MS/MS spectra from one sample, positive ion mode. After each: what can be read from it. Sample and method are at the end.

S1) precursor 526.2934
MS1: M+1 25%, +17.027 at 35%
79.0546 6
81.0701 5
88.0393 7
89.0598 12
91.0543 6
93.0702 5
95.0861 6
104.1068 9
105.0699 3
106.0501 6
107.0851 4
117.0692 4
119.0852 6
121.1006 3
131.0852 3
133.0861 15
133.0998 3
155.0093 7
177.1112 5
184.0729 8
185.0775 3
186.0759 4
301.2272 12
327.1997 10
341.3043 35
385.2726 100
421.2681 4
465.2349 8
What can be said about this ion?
Ion formula probably C27H45NO7P+. Retention 4.7 min. Collision energy 25.

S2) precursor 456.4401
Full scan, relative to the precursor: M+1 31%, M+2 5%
88.0757 1
102.0914 1
114.1048 1
114.1149 1
200.2004 40 C12H26NO+
218.2109 2 C12H28NO2+
228.1622 1
283.2624 31 C18H35O2+ loss of C10H23NO
283.2995 1
456.4399 100 C28H58NO3+ (precursor)
What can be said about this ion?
Composition C28H58NO3+; not identified further. A better scan would help confirm this. Retention 4.7 min. Collision energy 25.

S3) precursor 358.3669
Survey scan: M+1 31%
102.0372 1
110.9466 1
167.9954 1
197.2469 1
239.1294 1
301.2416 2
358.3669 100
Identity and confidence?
Ion formula probably C22H48NO2+. Retention 4.7 min. Collision energy 25.

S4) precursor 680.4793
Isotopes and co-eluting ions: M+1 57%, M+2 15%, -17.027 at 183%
93.0714 5
168.0643 6
184.0732 9 C5H15NO4P+
246.8568 6
301.2226 17
439.2013 9
458.8279 6
495.2647 97 C30H40O4P+ loss of C12H27N
551.3284 100 C34H48O4P+ loss of C8H19N
607.2893 7
607.3919 96 C38H56O4P+ loss of C4H11N
663.4521 56 C42H64O4P+ loss of NH3
Best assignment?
[M+NH4]+ of C42H63O4P; probably Tris(2,4-di-tert-butylphenyl)phosphate, CC(C)(C)c1ccc(OP(=O)(Oc2ccc(C(C)(C)C)cc2C(C)(C)C)Oc2ccc(C(C)(C)C)cc2C(C)(C)C)c(C(C)(C)C)c1 or a near isomer. Likely class: Organic phosphoric acids and derivatives. Retention 4.7 min. Collision energy 25.
Candidates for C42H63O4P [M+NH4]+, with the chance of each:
  Tris(2,4-di-tert-butylphenyl)phosphate, CC(C)(C)c1ccc(OP(=O)(Oc2ccc(C(C)(C)C)cc2C(C)(C)C)Oc2ccc(C(C)(C)C)cc2C(C)(C)C)c(C(C)(C)C)c1: 0.35
  tris(3,5-ditert-butylphenyl) phosphate, CC(C)(C)c1cc(OP(=O)(Oc2cc(C(C)(C)C)cc(C(C)(C)C)c2)Oc2cc(C(C)(C)C)cc(C(C)(C)C)c2)cc(C(C)(C)C)c1: 0.04
  not listed: 0.61

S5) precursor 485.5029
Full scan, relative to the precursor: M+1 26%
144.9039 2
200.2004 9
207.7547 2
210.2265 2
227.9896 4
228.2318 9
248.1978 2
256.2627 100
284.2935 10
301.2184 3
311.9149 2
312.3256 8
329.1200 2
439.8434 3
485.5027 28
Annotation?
Formula candidates: C30H65N2O2+ (score 0.75, explains 52%). The first would be C30H64N2O2 as [M+H]+. Assuming C30H65N2O2+: peaks explained: 312.3256 C20H42NO+, 256.2627 C16H34NO+, 228.2318 C14H30NO+, 200.2004 C12H26NO+. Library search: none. Retention 4.7 min. Collision energy 25.

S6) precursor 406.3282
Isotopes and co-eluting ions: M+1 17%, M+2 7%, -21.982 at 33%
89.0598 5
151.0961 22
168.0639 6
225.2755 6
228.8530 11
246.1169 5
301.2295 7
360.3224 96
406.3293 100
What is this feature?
Composition C23H45NNaO3+; not identified further. Another ion of the same compound would help confirm this. Retention 4.7 min. Collision energy 25.

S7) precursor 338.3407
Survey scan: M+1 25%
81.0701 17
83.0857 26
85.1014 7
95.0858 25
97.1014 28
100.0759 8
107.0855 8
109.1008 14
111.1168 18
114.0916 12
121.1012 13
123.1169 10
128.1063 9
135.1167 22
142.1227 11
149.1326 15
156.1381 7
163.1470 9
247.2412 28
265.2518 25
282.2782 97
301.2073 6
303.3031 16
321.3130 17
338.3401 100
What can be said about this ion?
Neutral losses: C4H8 to 282.2782. Low-mass fragments fit 142.1227 C8H16NO+, 135.1167 C10H15+, 123.1169 C9H15+, 121.1012 C9H13+, 114.0916 C6H12NO+, 111.1168 C8H15+, 109.1008 C8H13+, 107.0855 C8H11+, 100.0759 C5H10NO+, 97.1014 C7H13+, 95.0858 C7H11+, 85.1014 C6H13+, 83.0857 C6H11+, 81.0701 C6H9+. Formula: undetermined. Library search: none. Retention 4.7 min. Collision energy 25.

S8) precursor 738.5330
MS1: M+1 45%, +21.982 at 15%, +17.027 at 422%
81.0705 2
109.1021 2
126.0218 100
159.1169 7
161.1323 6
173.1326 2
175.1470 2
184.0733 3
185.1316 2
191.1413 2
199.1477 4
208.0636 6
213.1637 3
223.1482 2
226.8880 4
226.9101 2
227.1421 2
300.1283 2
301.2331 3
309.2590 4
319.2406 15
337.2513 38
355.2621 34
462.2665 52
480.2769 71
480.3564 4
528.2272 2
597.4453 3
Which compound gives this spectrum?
Low-mass fragments fit 161.1323 C12H17+, 159.1169 C12H15+. Formula: undetermined. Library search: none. Retention 4.7 min. Collision energy 25.

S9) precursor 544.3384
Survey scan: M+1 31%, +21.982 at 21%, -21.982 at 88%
86.0967 6 C5H12N+
90.9767 3
104.1072 14 C5H14NO+
124.9998 2
146.9810 5
184.0730 100 C5H15NO4P+
228.2435 1
228.2653 2
281.1494 1
301.2132 2
339.2861 1
361.2687 1
397.1527 1
485.2610 12
526.3262 3
544.3356 12 C28H51NO7P+ (precursor)
Annotation?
Probably LPC 20:4, C28H50NO7P, as [M+H]+. Retention 4.7 min. Collision energy 25.

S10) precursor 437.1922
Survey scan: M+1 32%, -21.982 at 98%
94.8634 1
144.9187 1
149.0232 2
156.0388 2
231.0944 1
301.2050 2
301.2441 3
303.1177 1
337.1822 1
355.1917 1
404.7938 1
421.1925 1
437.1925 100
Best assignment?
Ion formula probably C24H30NaO6+. A better scan would help confirm this. Retention 4.7 min. Collision energy 25.

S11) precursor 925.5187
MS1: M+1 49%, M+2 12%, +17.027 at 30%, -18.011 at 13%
81.0703 6 C6H9+
83.0852 3
93.0695 1
95.0859 5 C7H11+
97.1010 1
107.0851 2
109.1005 3
119.0845 1
121.1008 2
123.1160 3
133.1004 2
135.1158 1
147.1165 1
149.1310 2
184.0733 2
263.2361 2
337.2727 100 C21H37O3+
Annotation?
[M+H]+ of C45H82O15P2; probably DLCL 36:4, CCCCCC=CC=CCCCCCCCCC(=O)OCC(O)COP(=O)(O)OCC(O)COP(=O)(O)OCC(O)COC(=O)CCCCCCCCC=CC=CCCCCC or a near isomer. Likely class: Glycerophospholipids. Retention 4.8 min. Collision energy 25.
Candidates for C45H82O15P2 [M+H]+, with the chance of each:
  DLCL 36:4, CCCCCC=CC=CCCCCCCCCC(=O)OCC(O)COP(=O)(O)OCC(O)COP(=O)(O)OCC(O)COC(=O)CCCCCCCCC=CC=CCCCCC: 0.40
  not listed: 0.60

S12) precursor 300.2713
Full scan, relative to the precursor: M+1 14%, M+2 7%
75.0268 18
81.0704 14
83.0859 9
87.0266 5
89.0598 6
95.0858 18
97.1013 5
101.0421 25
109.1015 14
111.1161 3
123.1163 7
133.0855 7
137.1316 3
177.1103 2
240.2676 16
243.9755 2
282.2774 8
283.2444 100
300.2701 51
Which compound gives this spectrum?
Low-mass fragments fit 97.1013 C7H13+, 95.0858 C7H11+, 89.0598 C4H9O2+, 83.0859 C6H11+, 81.0704 C6H9+. Formula: undetermined. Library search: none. Retention 4.8 min. Collision energy 25.

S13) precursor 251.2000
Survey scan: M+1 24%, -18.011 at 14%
81.0700 34 C6H9+ loss of C10H18O2
93.0701 26 C7H9+ loss of C9H18O2
95.0856 25 C7H11+ loss of C9H16O2
107.0860 20 C8H11+ loss of C8H16O2
109.1014 18 C8H13+ loss of C8H14O2
113.0957 22 C7H13O+ loss of C9H14O
119.0854 26 C9H11+ loss of C7H16O2
121.1009 39 C9H13+ loss of C7H14O2
123.0806 15 C8H11O+ loss of C8H16O
123.1162 15 C9H15+ loss of C7H12O2
126.1102 10
127.1117 16 C8H15O+ loss of C8H12O
131.9266 12
133.1008 30 C10H13+ loss of C6H14O2
135.0799 18 C9H11O+ loss of C7H16O
135.1171 35 C10H15+ loss of C6H12O2
145.0999 12
149.0948 15
149.1323 14 C11H17+ loss of C5H10O2
153.0913 13 C9H13O2+ loss of C7H14
205.1938 14
215.1785 42
233.1888 42
251.1998 100 C16H27O2+ (precursor)
Annotation?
Composition C16H27O2+; not identified further. Retention 4.8 min. Collision energy 25.

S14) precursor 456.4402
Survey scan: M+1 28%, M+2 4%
88.0759 1
102.0918 1
114.1053 1
114.1149 1
200.1786 1
200.2004 35 C12H26NO+
218.2115 2 C12H28NO2+
228.1556 1
283.2255 1
283.2622 28
456.4396 100 C28H58NO3+ (precursor)
Identity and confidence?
Composition C28H58NO3+; not identified further. A better scan would help confirm this. Retention 4.8 min. Collision energy 25.

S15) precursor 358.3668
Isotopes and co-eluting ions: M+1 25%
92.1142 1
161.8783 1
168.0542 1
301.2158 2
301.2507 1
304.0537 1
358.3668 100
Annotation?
Ion formula probably C22H48NO2+. Retention 4.8 min. Collision energy 25.

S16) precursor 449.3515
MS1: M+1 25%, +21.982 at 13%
83.0858 1 C6H11+
95.0854 1
97.1012 2 C7H13+
183.0913 8 C12H11N2+
184.0990 1
185.1069 31 C12H13N2+
197.1030 1
227.0305 1
227.0528 1
239.1150 1
253.1325 1
281.1635 1
295.1766 1
301.2202 1
309.1964 1
351.2438 1
449.3513 100 C30H45N2O+ (precursor)
What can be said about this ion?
Probably FA 18:1 amide of n-phenyl-1,4-benzenediamine, C30H44N2O, as [M+H]+. Retention 4.8 min. Collision energy 25.

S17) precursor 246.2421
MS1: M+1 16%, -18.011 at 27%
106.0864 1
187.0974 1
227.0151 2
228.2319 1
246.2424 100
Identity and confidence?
Composition C14H32NO2+; not identified further. Retention 4.8 min. Collision energy 25.

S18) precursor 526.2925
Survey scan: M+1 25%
81.0890 7
89.0602 32
104.1075 10 C5H14NO+
133.0856 34
155.0101 10 C3H8O5P+
177.1117 11
184.0728 25 C5H15NO4P+
302.1853 8
327.1988 32 C24H25N+•
341.3036 30
385.2726 100
465.2357 13
526.2859 12
What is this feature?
Composition C27H45NO7P+; not identified further. Likely class: Glycerophospholipids. Retention 4.8 min. Collision energy 25.

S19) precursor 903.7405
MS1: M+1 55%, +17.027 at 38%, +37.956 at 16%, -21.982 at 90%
81.0704 4 C6H9+
83.0860 2 C6H11+
84.9661 2
95.0859 4 C7H11+
97.1018 2 C7H13+
107.0853 2 C8H11+
109.1011 3 C8H13+
121.1013 2 C9H13+
124.0444 1
135.1171 2 C10H15+
247.2448 1
265.2543 3
301.2151 4 C18H30NaO2+
576.5125 3
599.5037 4
601.5176 6
602.5248 4
603.5309 13 C37H72NaO4+
604.5376 24
605.5471 3 C37H74NaO4+
606.5543 6
621.4863 5
623.5029 8
630.5630 2
783.5146 2
903.7381 100 C57H100NaO6+ (precursor)
Identity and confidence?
Composition C57H100NaO6+; not identified further. Likely class: Glycerolipids. Retention 4.9 min. Collision energy 25.

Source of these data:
Organism or sample type: Mus musculus
MS platform: Thermo Q Exactive Plus Orbitrap
Genotype: wild type
Treatment: 24 h fasting, no NAC
Method: positive mode, reversed phase C18
Material: liver
This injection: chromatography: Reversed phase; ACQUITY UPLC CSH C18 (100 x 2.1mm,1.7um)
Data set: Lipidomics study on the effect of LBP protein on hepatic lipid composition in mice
